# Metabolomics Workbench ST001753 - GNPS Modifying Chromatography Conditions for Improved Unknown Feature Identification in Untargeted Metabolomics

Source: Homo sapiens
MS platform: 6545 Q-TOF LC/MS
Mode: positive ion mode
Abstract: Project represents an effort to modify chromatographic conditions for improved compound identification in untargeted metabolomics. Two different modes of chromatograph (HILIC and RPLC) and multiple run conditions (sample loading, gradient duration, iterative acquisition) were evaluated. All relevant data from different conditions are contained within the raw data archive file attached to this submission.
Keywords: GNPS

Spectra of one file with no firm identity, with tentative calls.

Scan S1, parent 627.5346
43.0529 7
83.0858 7 C6H11+
83.8765 7
85.1013 7 C6H13+
91.1195 7
117.0690 13 C9H9+
121.1021 15
133.0995 7
163.1442 8
203.1789 13 C15H23+
267.2661 9 C18H35O+
341.3047 75 C21H41O3+
395.3127 13 C24H43O4+
627.5342 100 precursor
Interpretation: Ion formula probably C41H71O4+. (p = 0.82)

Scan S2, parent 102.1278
41.0391 14 C3H5+ loss of C3H11N
44.0502 13 C2H6N+ loss of C4H10
46.0291 9
46.0651 42 C2H8N+ loss of C4H8
57.0706 10 C4H9+ loss of C2H7N
58.0652 100 C3H8N+ loss of C3H8
70.0647 3
72.0434 2
72.0803 34 C4H10N+ loss of C2H6
73.0880 2
73.9366 3
74.0965 51 C4H12N+ loss of C2H4
102.1275 50 precursor
Interpretation: Likely Triethylamine, CCN(CC)CC (C6H15N, [M+H]+). (p = 0.80).
Chance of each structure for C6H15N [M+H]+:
Triethylamine, CCN(CC)CC (0.80)
none of these (0.20)

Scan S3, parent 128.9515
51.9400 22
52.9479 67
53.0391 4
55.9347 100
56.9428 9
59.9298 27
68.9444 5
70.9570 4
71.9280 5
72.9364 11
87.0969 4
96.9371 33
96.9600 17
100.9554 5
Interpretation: Reads as inorganic or metal-containing ion. (p = 0.80)

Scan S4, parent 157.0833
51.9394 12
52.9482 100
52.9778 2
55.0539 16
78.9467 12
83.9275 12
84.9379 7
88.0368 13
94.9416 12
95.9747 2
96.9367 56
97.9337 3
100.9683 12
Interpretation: Reads as inorganic or metal-containing ion. (p = 0.80)

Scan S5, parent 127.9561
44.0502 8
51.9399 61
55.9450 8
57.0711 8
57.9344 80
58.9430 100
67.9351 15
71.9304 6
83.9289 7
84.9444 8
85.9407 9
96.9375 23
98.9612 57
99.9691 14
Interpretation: Reads as inorganic or metal-containing ion. (p = 0.80)

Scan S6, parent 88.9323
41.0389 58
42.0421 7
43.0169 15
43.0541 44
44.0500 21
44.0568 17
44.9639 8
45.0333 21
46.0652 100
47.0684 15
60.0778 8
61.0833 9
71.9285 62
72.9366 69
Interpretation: Reads as iron adduct ion (FeHO2+). (p = 0.97)

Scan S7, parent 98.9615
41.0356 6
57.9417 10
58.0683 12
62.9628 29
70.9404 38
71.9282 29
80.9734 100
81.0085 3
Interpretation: Reads as inorganic or metal-containing ion. (p = 0.80)

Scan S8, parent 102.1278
41.0392 5 C3H5+ loss of C3H11N
44.0501 13 C2H6N+ loss of C4H10
46.0291 5
46.0656 46 C2H8N+ loss of C4H8
57.0698 13 C4H9+ loss of C2H7N
58.0657 100 C3H8N+ loss of C3H8
72.0807 7 C4H10N+ loss of C2H6
73.0879 3
73.9283 3
74.0968 55 C4H12N+ loss of C2H4
84.9349 3
102.1274 81 precursor
Interpretation: Likely Triethylamine, CCN(CC)CC (C6H15N, [M+H]+). (p = 0.80).
Chance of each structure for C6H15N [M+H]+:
Triethylamine, CCN(CC)CC (0.80)
none of these (0.20)

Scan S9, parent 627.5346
53.0372 6
71.0846 8 C5H11+
81.0696 8 C6H9+
85.1005 5 C6H13+
95.0857 16 C7H11+
97.1014 8 C7H13+
121.1023 6
133.0997 13
171.1158 5 C13H15+
201.1116 4 C10H17O4+
203.1736 8
341.3045 68 C21H41O3+
595.7975 6
627.5327 100 precursor
Interpretation: Ion formula probably C41H71O4+. Likely class: Glycerolipids. (p = 0.75)

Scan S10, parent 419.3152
41.0398 8
43.0548 15 C3H7+
57.0702 100 C4H9+
64.9779 7
71.0847 65 C5H11+
85.1009 32 C6H13+
149.0226 82 C8H5O3+
150.0250 8
167.0703 9 C9H11O3+
238.0802 12
253.9234 9
367.8012 7
369.7943 9
371.1365 9
Interpretation: [M+H]+ of C26H42O4; a weak lead is Diisononyl phthalate, CC(C)CCCCCCOC(=O)c1ccccc1C(=O)OCCCCCCC(C)C or something close to it. Likely class: Benzene and substituted derivatives. (p = 0.68).
Chance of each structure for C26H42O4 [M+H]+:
Diisononyl phthalate, CC(C)CCCCCCOC(=O)c1ccccc1C(=O)OCCCCCCC(C)C (0.68)
Bis(3,5,5-trimethylhexyl) phthalate, CC(CCOC(=O)c1ccccc1C(=O)OCCC(C)CC(C)(C)C)CC(C)(C)C (0.08)
none of these (0.24)

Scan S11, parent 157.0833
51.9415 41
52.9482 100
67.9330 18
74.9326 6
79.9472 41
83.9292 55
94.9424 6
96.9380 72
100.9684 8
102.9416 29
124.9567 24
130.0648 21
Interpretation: Reads as inorganic or metal-containing ion. (p = 0.80)

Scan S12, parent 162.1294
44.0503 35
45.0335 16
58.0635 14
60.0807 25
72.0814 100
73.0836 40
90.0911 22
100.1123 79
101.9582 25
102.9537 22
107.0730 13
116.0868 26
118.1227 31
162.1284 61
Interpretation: Neutral losses: C2H6O to 116.0868. By mass alone: 100.1123 C6H14N+, 60.0807 C3H10N+, 44.0503 C2H6N+.

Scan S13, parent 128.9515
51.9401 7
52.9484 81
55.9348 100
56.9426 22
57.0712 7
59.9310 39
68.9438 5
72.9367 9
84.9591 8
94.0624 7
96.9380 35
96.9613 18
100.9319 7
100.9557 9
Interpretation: Reads as inorganic or metal-containing ion. (p = 0.80)

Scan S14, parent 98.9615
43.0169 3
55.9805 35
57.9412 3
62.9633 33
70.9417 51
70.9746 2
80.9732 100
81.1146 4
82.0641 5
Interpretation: Reads as inorganic or metal-containing ion. (p = 0.80)

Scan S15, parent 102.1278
41.0391 10 C3H5+ loss of C3H11N
44.0504 22 C2H6N+ loss of C4H10
45.0341 3
45.0537 4
46.0285 2
46.0655 20 C2H8N+ loss of C4H8
56.9347 2
57.0694 3
58.0653 100 C3H8N+ loss of C3H8
72.0430 3
72.0810 13 C4H10N+ loss of C2H6
74.0967 72 C4H12N+ loss of C2H4
83.9309 2
102.1278 56 precursor
Interpretation: Likely Triethylamine, CCN(CC)CC (C6H15N, [M+H]+). Likely class: Organonitrogen compounds. (p = 0.80).
Chance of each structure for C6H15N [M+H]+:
Triethylamine, CCN(CC)CC (0.80)
none of these (0.20)

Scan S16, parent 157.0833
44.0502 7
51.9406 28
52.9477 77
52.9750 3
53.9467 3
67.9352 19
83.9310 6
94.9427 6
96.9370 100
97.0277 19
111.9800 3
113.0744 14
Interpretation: Reads as inorganic or metal-containing ion. (p = 0.80)

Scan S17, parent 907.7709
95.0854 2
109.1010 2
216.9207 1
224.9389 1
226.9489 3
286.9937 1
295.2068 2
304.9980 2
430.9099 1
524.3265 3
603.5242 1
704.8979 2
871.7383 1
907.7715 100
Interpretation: Ion formula probably C57H104NaO6+.

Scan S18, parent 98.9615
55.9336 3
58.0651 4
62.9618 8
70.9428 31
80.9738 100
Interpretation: Reads as inorganic or metal-containing ion. (p = 0.80)

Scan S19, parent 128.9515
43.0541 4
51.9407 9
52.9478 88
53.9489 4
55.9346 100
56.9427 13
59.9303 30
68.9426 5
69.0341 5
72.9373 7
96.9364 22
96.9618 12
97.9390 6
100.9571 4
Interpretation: Reads as inorganic or metal-containing ion. (p = 0.80)

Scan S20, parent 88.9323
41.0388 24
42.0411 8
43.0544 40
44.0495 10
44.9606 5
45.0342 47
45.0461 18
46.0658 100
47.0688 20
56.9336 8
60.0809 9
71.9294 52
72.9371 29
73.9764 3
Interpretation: Reads as iron adduct ion (FeHO2+). (p = 0.97)

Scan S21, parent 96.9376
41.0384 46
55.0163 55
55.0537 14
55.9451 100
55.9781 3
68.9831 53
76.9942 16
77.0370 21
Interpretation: No annotation.

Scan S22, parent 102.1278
41.0393 11 C3H5+ loss of C3H11N
44.0494 30 C2H6N+ loss of C4H10
45.0336 6
46.0288 5
46.0653 46 C2H8N+ loss of C4H8
57.0701 5 C4H9+ loss of C2H7N
58.0653 100 C3H8N+ loss of C3H8
70.0630 2
72.0807 32 C4H10N+ loss of C2H6
72.9378 3
73.0881 5
74.0585 2
74.0959 72 C4H12N+ loss of C2H4
102.1277 81 precursor
Interpretation: Likely Triethylamine, CCN(CC)CC (C6H15N, [M+H]+). (p = 0.80).
Chance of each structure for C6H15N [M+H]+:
Triethylamine, CCN(CC)CC (0.80)
none of these (0.20)

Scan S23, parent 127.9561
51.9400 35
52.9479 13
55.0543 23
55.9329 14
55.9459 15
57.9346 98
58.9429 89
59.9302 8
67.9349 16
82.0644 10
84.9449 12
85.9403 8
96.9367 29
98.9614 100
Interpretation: Reads as inorganic or metal-containing ion. (p = 0.80)

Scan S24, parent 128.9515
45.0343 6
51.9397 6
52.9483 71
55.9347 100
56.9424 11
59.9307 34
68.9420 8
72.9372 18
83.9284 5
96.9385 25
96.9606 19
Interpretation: Reads as inorganic or metal-containing ion. (p = 0.80)

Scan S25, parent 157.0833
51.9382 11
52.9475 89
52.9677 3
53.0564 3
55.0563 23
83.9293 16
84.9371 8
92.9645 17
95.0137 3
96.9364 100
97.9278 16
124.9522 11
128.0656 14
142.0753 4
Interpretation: Reads as inorganic or metal-containing ion. (p = 0.80)

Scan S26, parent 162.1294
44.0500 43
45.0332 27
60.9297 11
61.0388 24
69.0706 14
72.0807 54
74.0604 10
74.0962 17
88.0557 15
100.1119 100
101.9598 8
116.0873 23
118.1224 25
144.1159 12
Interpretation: Neutral losses: C2H6O to 116.0873. By mass alone: 100.1119 C6H14N+, 74.0962 C4H12N+, 72.0807 C4H10N+, 69.0706 C5H9+, 44.0500 C2H6N+.

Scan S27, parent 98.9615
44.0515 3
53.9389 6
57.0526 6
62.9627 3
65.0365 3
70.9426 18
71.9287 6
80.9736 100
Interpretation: Reads as inorganic or metal-containing ion. (p = 0.80)

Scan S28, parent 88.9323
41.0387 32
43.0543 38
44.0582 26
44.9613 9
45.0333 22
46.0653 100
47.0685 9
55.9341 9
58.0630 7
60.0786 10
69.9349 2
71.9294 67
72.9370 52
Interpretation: Reads as iron adduct ion (FeHO2+). (p = 0.97)

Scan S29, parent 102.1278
41.0384 5 C3H5+ loss of C3H11N
44.0496 10 C2H6N+ loss of C4H10
46.0286 5
46.0656 44 C2H8N+ loss of C4H8
57.0694 5 C4H9+ loss of C2H7N
58.0653 100 C3H8N+ loss of C3H8
72.0808 29 C4H10N+ loss of C2H6
72.9370 3
74.0964 50 C4H12N+ loss of C2H4
102.1277 48 precursor
Interpretation: Likely Triethylamine, CCN(CC)CC (C6H15N, [M+H]+). Likely class: Organonitrogen compounds. (p = 0.80).
Chance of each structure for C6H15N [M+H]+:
Triethylamine, CCN(CC)CC (0.80)
none of these (0.20)
